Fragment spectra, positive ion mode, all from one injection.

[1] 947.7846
67.0550 833 C5H7+
69.0707 384 C5H9+
79.0550 563 C6H7+
81.0706 999 C6H9+
83.0862 252 C6H11+
91.0549 482 C7H7+
93.0705 473 C7H9+
95.0861 921 C7H11+
105.0705 286 C8H9+
107.0861 289 C8H11+
109.1017 380 C8H13+
119.0860 216 C9H11+
121.1017 279 C9H13+
123.1170 177 C9H15+
133.1013 222 C10H13+
599.5029 422
600.5056 215
601.5196 649
602.5244 395
649.5211 274
650.5255 181
910.7530 257
Call: Best ion formula, uncertain: C60H103N2O6+. This ion alone may not settle the call. Estimated probability 0.84. RT = 15.9 min

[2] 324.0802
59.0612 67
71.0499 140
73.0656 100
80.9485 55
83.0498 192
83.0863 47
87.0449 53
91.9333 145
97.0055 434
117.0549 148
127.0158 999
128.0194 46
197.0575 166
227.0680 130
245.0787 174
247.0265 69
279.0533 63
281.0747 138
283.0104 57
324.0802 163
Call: Mass differences fit HNCO to 281.0747. Fragments with one fitting formula: 117.0549 C5H9O3+, 87.0449 C4H7O2+, 59.0612 C2H7N2+. Candidate ion formulas, none certain: C11H15N3NaO7+ (score 0.10, explains 78%). RT = 1.7 min

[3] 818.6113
57.0708 47 C4H9+
71.0864 51 C5H11+
86.0971 211 C5H12N+
125.0002 76 C2H6O4P+
146.9820 97
184.0736 999 C5H15NO4P+
185.0770 44
760.5858 113
818.6032 114 C48H85NO7P+ (precursor)
Call: Ion C48H85NO7P+, likely [M+H]+ of C48H84NO7P; structure open. Likely class: Glycerophospholipids. Estimated probability 0.88. RT = 13.5 min

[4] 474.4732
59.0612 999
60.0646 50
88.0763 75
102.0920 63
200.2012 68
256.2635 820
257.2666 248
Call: Fragments with one fitting formula: 88.0763 C4H10NO+, 59.0612 C2H7N2+. RT = 4.1 min

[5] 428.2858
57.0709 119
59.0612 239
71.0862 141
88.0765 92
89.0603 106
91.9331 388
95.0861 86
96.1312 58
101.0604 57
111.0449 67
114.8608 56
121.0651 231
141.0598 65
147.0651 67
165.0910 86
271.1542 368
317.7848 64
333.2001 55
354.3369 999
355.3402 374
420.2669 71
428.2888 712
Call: Fragments with one fitting formula: 95.0861 C7H11+, 89.0603 C4H9O2+, 88.0765 C4H10NO+, 71.0862 C5H11+, 59.0612 C2H7N2+, 57.0709 C4H9+. RT = 3.9 min

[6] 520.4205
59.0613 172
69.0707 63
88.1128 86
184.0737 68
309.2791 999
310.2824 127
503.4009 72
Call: Ion C28H58NO7+, likely [M+NH4]+ of C28H54O7; structure open. Much of the strong signal is not assigned to this ion. RT = 5.6 min

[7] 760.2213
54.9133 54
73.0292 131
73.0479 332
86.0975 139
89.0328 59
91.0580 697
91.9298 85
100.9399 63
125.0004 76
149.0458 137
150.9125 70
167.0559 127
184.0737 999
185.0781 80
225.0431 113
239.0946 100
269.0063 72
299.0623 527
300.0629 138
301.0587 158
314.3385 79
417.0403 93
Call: Fragments with one fitting formula: 86.0975 C5H12N+, 73.0292 C3H5O2+. RT = 8.1 min

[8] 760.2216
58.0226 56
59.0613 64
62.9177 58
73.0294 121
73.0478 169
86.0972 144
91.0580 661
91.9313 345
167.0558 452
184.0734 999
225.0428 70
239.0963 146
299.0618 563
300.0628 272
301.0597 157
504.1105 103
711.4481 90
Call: Fragments with one fitting formula: 86.0972 C5H12N+, 73.0294 C3H5O2+, 59.0613 C2H7N2+. RT = 6.5 min

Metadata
Organism or sample type: Homo sapiens
Acquired on: Q-Exactive
Preparation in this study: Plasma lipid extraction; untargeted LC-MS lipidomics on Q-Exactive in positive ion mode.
Material: plasma
Clinical group: early-stage lung cancer
Method: positive mode LC-MS, Q-Exactive
Project: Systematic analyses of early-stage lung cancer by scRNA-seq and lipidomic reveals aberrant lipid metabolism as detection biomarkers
